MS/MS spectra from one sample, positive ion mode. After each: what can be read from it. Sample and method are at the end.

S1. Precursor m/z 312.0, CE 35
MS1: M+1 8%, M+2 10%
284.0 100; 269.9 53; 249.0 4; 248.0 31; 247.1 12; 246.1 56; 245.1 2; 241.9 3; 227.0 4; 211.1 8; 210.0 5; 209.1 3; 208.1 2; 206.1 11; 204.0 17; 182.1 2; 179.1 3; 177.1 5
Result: Likely metal adduct ion. This scan alone may not settle the call. tR 101 s.

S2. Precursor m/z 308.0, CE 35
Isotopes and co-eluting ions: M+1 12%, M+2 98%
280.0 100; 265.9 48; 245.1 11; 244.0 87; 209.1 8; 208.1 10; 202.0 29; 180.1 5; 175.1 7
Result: Likely inorganic or metal-containing ion. This scan alone may not settle the call. tR 102 s.

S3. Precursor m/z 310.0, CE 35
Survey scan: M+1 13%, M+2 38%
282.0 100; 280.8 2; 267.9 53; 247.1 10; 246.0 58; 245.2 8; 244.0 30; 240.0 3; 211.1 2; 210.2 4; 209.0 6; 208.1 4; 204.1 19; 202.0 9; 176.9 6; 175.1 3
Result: Likely inorganic or metal-containing ion. tR 103 s.

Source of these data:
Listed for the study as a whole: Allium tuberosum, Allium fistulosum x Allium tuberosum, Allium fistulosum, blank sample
Acquired on: LTQ-FT (Thermo Fisher Scientific)
Sample: tissue: leaf; organism: Allium fistulosum; cultivar: Nissatonegi
Project: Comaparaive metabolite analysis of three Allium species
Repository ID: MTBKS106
